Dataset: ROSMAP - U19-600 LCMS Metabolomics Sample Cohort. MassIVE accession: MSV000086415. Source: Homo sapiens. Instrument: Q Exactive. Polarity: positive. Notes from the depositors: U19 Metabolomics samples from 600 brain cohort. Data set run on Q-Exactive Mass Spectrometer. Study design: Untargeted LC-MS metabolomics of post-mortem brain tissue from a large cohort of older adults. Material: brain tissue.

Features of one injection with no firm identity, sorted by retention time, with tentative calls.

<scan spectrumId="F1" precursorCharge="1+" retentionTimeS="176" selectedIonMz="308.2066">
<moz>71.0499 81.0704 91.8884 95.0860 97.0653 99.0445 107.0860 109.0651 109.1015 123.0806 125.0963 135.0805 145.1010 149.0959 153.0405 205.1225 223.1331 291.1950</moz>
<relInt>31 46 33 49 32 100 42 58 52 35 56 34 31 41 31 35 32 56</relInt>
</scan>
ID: Ion C14H30NO6+, likely [M+NH4]+ of C14H26O6; structure open.
Annotated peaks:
- 71.0499: C4H7O+
- 81.0704: C6H9+
- 95.0860: C7H11+
- 97.0653: C6H9O+
- 99.0445: C5H7O2+
- 107.0860: C8H11+
- 109.0651: C7H9O+
- 109.1015: C8H13+
- 123.0806: C8H11O+
- 125.0963: C8H13O+
- 135.0805: C9H11O+
- 145.1010: C11H13+
- 149.0959: C10H13O+
- 153.0405: C4H9O6+
- 205.1225: C13H17O2+
- 223.1331: C13H19O3+

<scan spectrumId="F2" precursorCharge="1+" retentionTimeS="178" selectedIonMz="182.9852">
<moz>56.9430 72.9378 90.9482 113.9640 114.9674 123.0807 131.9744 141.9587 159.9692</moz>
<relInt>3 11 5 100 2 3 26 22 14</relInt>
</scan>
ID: Reads as inorganic or metal-containing ion.

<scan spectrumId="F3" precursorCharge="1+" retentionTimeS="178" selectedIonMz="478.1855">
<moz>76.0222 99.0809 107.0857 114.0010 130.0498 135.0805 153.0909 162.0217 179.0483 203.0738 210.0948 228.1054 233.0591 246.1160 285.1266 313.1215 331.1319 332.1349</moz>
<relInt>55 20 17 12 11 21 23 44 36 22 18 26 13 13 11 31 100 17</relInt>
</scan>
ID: Ion C19H32N3O9S+, likely [M+H]+ of C19H31N3O9S; structure open. Likely class: Carboxylic acids and derivatives.
Structure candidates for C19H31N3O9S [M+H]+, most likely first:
- CCCCCC(=O)C(CC(=O)O)SCC(NC(=O)CCC(N)C(=O)O)C(=O)NCC(=O)O (in silico) 0.05
- NC(CCC(=O)NC(CSC1CC(=O)OC1CCCCCO)C(=O)NCC(=O)O)C(=O)O (in silico) 0.04
- CCCCCC(=O)CC(SCC(NC(=O)CCC(N)C(=O)O)C(=O)NCC(=O)O)C(=O)O (in silico) 0.03
- none of these 0.88
Annotated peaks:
- 76.0222: C2H6NS+
- 99.0809: C6H11O+
- 107.0857: C8H11+
- 114.0010: C4H4NOS+
- 130.0498: C5H8NO3+
- 135.0805: C9H11O+
- 153.0909: C9H13O2+
- 179.0483: C5H11N2O3S+
- 203.0738: C9H15O3S+
- 210.0948: C11H16NOS+
- 228.1054: C11H18NO2S+
- 233.0591: C8H13N2O4S+
- 246.1160: C11H20NO3S+
- 285.1266: C13H21N2O3S+
- 313.1215: C14H21N2O4S+

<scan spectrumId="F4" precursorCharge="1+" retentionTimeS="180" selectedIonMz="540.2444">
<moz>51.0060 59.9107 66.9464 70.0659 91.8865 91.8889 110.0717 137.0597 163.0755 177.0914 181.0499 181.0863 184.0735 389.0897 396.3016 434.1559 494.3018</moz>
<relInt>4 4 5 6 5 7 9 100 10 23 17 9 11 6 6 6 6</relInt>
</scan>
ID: Ion C26H38NO11+, likely [M+NH4]+ of C26H34O11; structure open.
Annotated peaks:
- 137.0597: C8H9O2+
- 163.0755: C10H11O2+
- 177.0914: C11H13O2+
- 181.0499: C9H9O4+
- 181.0863: C10H13O3+
- 184.0735: C9H12O4+•

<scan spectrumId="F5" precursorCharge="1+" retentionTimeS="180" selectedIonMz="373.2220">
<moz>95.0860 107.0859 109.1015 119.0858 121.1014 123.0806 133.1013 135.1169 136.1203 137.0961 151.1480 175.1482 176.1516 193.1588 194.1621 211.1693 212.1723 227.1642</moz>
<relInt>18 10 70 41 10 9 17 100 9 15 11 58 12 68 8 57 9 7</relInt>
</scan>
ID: Ion C19H33O7+, likely [M+H]+ of C19H32O7; structure open. Likely class: Fatty Acyls.
Structure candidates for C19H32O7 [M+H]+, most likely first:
- CC1=CC(=O)CC(C)(C)C1CCC(C)OC1OC(CO)C(O)C(O)C1O 0.12
- none of these 0.88
Annotated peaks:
- 95.0860: C7H11+
- 107.0859: C8H11+
- 109.1015: C8H13+
- 119.0858: C9H11+
- 121.1014: C9H13+
- 123.0806: C8H11O+
- 133.1013: C10H13+
- 135.1169: C10H15+
- 137.0961: C9H13O+
- 151.1480: C11H19+
- 175.1482: C13H19+
- 193.1588: C13H21O+
- 211.1693: C13H23O2+
- 227.1642: C13H23O3+

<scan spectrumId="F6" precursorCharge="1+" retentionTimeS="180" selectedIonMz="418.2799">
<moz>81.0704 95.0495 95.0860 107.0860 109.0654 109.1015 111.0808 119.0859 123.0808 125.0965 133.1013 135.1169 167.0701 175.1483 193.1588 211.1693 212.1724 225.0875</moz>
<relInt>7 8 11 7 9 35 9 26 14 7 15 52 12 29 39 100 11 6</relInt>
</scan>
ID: Ion C21H40NO7+, likely [M+NH4]+ of C21H36O7; structure open.
Annotated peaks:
- 81.0704: C6H9+
- 95.0495: C6H7O+
- 95.0860: C7H11+
- 107.0860: C8H11+
- 109.0654: C7H9O+
- 109.1015: C8H13+
- 111.0808: C7H11O+
- 119.0859: C9H11+
- 123.0808: C8H11O+
- 125.0965: C8H13O+
- 133.1013: C10H13+
- 135.1169: C10H15+
- 167.0701: C9H11O3+
- 175.1483: C13H19+
- 193.1588: C13H21O+
- 211.1693: C13H23O2+

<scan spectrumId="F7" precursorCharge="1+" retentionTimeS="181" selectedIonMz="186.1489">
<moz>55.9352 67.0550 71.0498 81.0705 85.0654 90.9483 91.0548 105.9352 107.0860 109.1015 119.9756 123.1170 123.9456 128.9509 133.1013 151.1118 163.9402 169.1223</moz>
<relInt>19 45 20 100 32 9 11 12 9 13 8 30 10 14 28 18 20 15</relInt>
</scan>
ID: Ion C10H20NO2+, likely [M+NH4]+ of C10H16O2; structure open.
Annotated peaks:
- 67.0550: C5H7+
- 71.0498: C4H7O+
- 81.0705: C6H9+
- 85.0654: C5H9O+
- 91.0548: C7H7+
- 107.0860: C8H11+
- 109.1015: C8H13+
- 123.1170: C9H15+
- 133.1013: C10H13+
- 151.1118: C10H15O+
- 169.1223: C10H17O2+

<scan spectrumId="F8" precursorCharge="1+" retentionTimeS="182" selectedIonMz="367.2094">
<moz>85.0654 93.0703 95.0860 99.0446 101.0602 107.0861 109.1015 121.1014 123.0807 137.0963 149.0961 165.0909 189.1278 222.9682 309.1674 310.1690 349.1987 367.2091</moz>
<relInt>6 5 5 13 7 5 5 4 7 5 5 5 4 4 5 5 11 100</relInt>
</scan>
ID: Ion formula probably C18H32NaO6+. This scan alone may not settle the call.
Annotated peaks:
- 85.0654: C5H9O+
- 93.0703: C7H9+
- 95.0860: C7H11+
- 99.0446: C5H7O2+
- 101.0602: C5H9O2+
- 107.0861: C8H11+
- 109.1015: C8H13+
- 121.1014: C9H13+
- 123.0807: C8H11O+
- 137.0963: C9H13O+
- 149.0961: C10H13O+
- 165.0909: C10H13O2+
- 189.1278: C13H17O+
- 309.1674: C15H26NaO5+
- 349.1987: C18H30NaO5+
- 367.2091: C18H32NaO6+ (precursor)

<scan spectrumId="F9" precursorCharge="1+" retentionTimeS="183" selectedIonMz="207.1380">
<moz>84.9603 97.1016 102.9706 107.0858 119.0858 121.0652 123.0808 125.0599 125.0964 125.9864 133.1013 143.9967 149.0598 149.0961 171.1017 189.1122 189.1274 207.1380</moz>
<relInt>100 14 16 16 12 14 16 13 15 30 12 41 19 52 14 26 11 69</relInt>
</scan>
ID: Ion formula C13H19O2+; adduct and structure open.
Annotated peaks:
- 97.1016: C7H13+
- 107.0858: C8H11+
- 119.0858: C9H11+
- 121.0652: C8H9O+
- 123.0808: C8H11O+
- 125.0599: C7H9O2+
- 125.0964: C8H13O+
- 133.1013: C10H13+
- 149.0598: C9H9O2+
- 149.0961: C10H13O+
- 189.1274: C13H17O+
- 207.1380: C13H19O2+ (precursor)

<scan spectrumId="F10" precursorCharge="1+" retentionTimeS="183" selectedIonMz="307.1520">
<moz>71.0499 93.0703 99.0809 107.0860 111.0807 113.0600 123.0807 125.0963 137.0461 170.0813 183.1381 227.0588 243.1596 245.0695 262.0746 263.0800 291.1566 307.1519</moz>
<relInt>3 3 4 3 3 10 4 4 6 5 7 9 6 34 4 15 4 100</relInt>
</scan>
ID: Ion C15H24NaO5+, likely [M+Na]+ of C15H24O5; structure open.

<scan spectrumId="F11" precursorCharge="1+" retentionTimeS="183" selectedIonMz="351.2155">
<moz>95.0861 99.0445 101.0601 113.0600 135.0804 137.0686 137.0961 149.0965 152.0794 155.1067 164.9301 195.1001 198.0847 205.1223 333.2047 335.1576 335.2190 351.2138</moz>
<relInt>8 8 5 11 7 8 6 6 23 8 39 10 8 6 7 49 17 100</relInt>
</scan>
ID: Mass differences fit H2O to 333.2047. Small ions: 155.1067 C9H15O2+, 149.0965 C10H13O+, 137.0961 C9H13O+, 135.0804 C9H11O+, 113.0600 C6H9O2+, 101.0601 C5H9O2+, 99.0445 C5H7O2+, 95.0861 C7H11+. No formula scored well. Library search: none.

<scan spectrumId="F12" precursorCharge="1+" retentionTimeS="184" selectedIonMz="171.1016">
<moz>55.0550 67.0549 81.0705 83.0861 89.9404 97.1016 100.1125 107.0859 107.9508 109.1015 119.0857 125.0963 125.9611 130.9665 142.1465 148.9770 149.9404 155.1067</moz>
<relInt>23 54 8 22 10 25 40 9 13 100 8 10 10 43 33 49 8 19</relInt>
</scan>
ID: Ion C9H15O3+, likely [M+H]+ of C9H14O3; structure open.
Annotated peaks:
- 55.0550: C4H7+
- 67.0549: C5H7+
- 81.0705: C6H9+
- 83.0861: C6H11+
- 97.1016: C7H13+
- 107.0859: C8H11+
- 109.1015: C8H13+
- 125.0963: C8H13O+

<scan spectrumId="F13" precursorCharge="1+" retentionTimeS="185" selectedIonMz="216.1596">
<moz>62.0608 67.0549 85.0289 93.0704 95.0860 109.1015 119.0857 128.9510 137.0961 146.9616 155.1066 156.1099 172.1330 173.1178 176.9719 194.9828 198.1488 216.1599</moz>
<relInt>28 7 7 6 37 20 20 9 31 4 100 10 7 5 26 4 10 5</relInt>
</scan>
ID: Ion formula probably C11H22NO3+.
Annotated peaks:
- 62.0608: C2H8NO+
- 67.0549: C5H7+
- 85.0289: C4H5O2+
- 93.0704: C7H9+
- 95.0860: C7H11+
- 109.1015: C8H13+
- 119.0857: C9H11+
- 137.0961: C9H13O+
- 155.1066: C9H15O2+
- 172.1330: C9H18NO2+
- 173.1178: C9H17O3+
- 198.1488: C11H20NO2+
- 216.1599: C11H22NO3+ (precursor)

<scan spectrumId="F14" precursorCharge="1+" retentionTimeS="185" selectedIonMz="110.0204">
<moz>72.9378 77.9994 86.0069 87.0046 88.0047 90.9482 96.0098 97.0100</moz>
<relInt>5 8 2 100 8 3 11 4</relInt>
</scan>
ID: Probably not a sample metabolite as such: magnesium adduct ion, MgC2H4N3O+. This scan alone may not settle the call.

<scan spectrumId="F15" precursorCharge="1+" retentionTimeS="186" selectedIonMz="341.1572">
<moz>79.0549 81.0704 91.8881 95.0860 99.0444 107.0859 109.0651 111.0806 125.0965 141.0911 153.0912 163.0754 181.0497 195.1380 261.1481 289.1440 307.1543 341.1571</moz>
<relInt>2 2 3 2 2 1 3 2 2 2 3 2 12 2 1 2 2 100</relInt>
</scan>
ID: Tentatively the lipid MG 12:2;O3 (C15H26O7, [M+Na]+). Another ion of the same compound would help confirm this.
Annotated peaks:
- 79.0549: C6H7+
- 81.0704: C6H9+
- 95.0860: C7H11+
- 99.0444: C5H7O2+
- 107.0859: C8H11+
- 109.0651: C7H9O+
- 111.0806: C7H11O+
- 125.0965: C8H13O+
- 141.0911: C8H13O2+
- 153.0912: C9H13O2+
- 163.0754: C10H11O2+
- 181.0497: C9H9O4+
- 195.1380: C12H19O2+
- 341.1571: C15H26NaO7+ (precursor)

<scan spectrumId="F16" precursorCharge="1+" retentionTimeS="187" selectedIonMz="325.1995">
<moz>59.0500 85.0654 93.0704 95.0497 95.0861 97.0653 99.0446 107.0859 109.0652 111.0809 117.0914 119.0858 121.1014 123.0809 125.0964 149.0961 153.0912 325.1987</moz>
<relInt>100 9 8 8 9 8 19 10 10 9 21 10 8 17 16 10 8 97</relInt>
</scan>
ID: Ion formula probably C16H30NaO5+. Another ion of the same compound would help confirm this.
Annotated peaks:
- 59.0500: C3H7O+
- 85.0654: C5H9O+
- 93.0704: C7H9+
- 95.0497: C6H7O+
- 95.0861: C7H11+
- 97.0653: C6H9O+
- 99.0446: C5H7O2+
- 107.0859: C8H11+
- 109.0652: C7H9O+
- 111.0809: C7H11O+
- 117.0914: C6H13O2+
- 119.0858: C9H11+
- 121.1014: C9H13+
- 123.0809: C8H11O+
- 125.0964: C8H13O+
- 149.0961: C10H13O+
- 153.0912: C9H13O2+
- 325.1987: C16H30NaO5+ (precursor)

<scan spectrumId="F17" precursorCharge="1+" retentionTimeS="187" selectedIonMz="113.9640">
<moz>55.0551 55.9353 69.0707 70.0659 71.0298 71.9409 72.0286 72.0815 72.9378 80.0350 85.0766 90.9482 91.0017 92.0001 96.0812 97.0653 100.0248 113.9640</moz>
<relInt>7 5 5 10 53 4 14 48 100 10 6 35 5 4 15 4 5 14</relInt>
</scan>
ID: Probably not a sample metabolite as such: iron adduct ion, FeC2H4NO+. This scan alone may not settle the call.

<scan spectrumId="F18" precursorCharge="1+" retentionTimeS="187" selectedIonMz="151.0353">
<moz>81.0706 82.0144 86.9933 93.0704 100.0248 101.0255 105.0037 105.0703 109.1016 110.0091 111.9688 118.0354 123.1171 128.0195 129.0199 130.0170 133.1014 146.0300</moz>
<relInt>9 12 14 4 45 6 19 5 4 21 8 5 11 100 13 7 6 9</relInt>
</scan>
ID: Probably not a sample metabolite as such: magnesium adduct ion, MgC5H7N2O2+.

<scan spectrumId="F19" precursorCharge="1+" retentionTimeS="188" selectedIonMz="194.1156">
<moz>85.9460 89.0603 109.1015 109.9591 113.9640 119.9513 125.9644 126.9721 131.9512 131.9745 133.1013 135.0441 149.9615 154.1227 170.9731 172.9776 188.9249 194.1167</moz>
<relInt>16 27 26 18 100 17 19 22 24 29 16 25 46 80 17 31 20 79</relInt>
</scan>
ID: Reads as inorganic or metal-containing ion.

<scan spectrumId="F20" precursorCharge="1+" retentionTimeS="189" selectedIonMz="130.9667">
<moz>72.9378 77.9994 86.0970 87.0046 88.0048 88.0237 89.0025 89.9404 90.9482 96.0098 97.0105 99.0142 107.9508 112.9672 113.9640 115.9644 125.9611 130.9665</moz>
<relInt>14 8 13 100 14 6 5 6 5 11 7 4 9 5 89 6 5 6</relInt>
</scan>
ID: Probably not a sample metabolite as such: iron adduct ion, FeC2H5NO2+. This scan alone may not settle the call.

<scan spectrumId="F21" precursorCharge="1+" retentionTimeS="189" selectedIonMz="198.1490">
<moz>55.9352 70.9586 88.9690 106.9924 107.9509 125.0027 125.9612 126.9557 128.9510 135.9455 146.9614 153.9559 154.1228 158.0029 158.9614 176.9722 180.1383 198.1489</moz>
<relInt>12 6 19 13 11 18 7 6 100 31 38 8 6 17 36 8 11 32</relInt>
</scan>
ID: Ion formula probably C11H20NO2+. This scan alone may not settle the call. Some main peaks are unassigned, so the spectrum may be mixed.

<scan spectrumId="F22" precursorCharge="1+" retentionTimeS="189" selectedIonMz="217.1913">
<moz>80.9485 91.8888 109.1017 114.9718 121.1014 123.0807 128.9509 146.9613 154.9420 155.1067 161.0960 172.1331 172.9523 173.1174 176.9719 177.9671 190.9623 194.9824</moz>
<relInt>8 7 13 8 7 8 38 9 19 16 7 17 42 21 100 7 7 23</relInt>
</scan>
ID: Ion formula probably C11H25N2O2+. Another ion of the same compound would help confirm this. Some main peaks are unassigned, so the spectrum may be mixed.

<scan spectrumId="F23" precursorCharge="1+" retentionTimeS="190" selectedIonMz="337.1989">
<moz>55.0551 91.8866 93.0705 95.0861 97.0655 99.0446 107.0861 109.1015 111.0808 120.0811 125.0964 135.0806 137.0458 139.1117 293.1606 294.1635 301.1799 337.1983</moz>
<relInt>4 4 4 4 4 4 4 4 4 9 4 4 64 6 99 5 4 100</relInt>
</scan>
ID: Ion formula C17H30NaO5+; adduct and structure open. Another ion of the same compound would help confirm this.

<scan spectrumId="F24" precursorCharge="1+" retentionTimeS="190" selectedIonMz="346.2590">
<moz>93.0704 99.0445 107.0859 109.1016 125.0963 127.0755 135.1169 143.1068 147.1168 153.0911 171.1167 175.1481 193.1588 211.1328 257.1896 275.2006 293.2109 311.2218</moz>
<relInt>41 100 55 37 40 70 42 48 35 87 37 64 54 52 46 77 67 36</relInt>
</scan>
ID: Ion C18H36NO5+, likely [M+NH4]+ of C18H32O5; structure open.
Annotated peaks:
- 93.0704: C7H9+
- 99.0445: C5H7O2+
- 107.0859: C8H11+
- 109.1016: C8H13+
- 125.0963: C8H13O+
- 127.0755: C7H11O2+
- 135.1169: C10H15+
- 143.1068: C8H15O2+
- 147.1168: C11H15+
- 153.0911: C9H13O2+
- 171.1167: C13H15+
- 175.1481: C13H19+
- 257.1896: C18H25O+
- 275.2006: C18H27O2+
- 293.2109: C18H29O3+
- 311.2218: C18H31O4+

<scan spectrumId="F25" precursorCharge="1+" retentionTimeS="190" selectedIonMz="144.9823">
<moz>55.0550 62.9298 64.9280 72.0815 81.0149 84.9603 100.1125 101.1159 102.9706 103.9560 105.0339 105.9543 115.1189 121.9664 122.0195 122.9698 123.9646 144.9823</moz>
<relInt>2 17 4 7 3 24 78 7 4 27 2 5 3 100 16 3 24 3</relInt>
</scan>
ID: Reads as inorganic or metal-containing ion.
